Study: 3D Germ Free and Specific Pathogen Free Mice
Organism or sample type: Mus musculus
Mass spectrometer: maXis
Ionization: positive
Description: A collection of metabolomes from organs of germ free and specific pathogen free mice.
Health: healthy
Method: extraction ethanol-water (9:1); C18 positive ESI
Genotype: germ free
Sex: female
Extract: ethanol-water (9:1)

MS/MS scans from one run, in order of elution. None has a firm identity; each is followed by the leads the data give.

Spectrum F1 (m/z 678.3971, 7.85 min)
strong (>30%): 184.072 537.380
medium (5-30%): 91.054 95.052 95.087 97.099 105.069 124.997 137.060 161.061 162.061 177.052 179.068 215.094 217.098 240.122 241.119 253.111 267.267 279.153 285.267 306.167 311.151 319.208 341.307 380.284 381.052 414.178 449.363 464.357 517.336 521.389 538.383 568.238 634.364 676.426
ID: Ion formula probably C33H61NO11P+. Likely class: Glycerophospholipids.
Peak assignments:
m/z 91.054 C7H7+
m/z 105.069 C8H9+
m/z 137.060 C8H9O2+
m/z 215.094 C13H13NO2+•
m/z 217.098 C10H18O3P+
m/z 240.122 C12H18NO4+
m/z 241.119 C9H22O5P+
m/z 253.111 C16H15NO2+•
m/z 267.267 C18H35O+
m/z 341.307 C24H39N+•
m/z 449.363 C28H49O4+
m/z 464.357 C24H50NO7+
m/z 537.380 C31H53O7+

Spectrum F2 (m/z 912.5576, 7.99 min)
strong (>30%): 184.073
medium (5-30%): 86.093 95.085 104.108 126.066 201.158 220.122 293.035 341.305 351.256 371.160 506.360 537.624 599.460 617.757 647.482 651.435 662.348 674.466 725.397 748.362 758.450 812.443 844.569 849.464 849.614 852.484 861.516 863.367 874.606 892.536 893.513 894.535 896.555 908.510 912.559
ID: Ion formula probably C48H83NO13P+.
Peak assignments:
m/z 95.085 C7H11+
m/z 341.305 C21H41O3+
m/z 371.160 C18H28O6P+
m/z 506.360 C26H53NO6P+
m/z 599.460 C38H64O3P+
m/z 647.482 C39H68O5P+
m/z 912.559 precursor

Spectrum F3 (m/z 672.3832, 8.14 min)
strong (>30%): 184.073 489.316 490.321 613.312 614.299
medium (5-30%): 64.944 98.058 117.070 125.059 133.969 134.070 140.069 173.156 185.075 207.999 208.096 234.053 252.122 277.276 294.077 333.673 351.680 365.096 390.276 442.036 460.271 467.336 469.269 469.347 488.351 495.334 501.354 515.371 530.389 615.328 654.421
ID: Precursor loses C3H9N to 613.312. Low-mass fragments fit 117.070 C9H9+.

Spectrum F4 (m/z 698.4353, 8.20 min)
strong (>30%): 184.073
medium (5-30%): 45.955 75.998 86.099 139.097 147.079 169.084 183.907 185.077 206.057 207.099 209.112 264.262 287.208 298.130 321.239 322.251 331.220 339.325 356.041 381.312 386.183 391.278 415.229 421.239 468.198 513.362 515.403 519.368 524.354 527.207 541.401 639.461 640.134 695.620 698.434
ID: Ion formula probably C35H66NNaO9P+. This ion alone may not settle the call.
Peak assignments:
m/z 147.079 C8H12NaO+
m/z 169.084 C7H14NaO3+
m/z 207.099 C10H16NaO3+
m/z 321.239 C18H34NaO3+
m/z 339.325 C22H43O2+
m/z 698.434 precursor

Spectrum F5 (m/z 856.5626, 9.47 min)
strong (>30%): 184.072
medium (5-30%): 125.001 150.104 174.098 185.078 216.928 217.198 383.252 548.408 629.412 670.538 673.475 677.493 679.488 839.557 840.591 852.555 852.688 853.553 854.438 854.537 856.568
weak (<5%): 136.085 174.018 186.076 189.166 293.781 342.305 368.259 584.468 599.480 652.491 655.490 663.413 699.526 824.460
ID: The ion is C46H83NO11P+. This scan alone may not settle the call.
Peak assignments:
m/z 368.259 C24H34NO2+
m/z 548.408 C29H59NO6P+
m/z 599.480 C35H68O5P+
m/z 652.491 C34H71NO8P+
m/z 856.568 precursor

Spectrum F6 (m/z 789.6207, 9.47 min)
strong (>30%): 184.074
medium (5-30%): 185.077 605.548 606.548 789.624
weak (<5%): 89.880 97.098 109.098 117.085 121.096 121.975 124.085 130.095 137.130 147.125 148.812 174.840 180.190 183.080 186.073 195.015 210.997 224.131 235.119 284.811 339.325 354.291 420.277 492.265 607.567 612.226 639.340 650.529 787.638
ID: Ion formula probably C44H87NO8P+. What was isolated is the M+1 isotope of that ion.

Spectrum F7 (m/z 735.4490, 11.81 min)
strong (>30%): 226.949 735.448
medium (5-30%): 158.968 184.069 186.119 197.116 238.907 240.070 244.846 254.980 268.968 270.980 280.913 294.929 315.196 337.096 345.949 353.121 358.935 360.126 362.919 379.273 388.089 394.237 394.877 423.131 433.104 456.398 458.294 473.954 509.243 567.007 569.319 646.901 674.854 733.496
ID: No annotation.
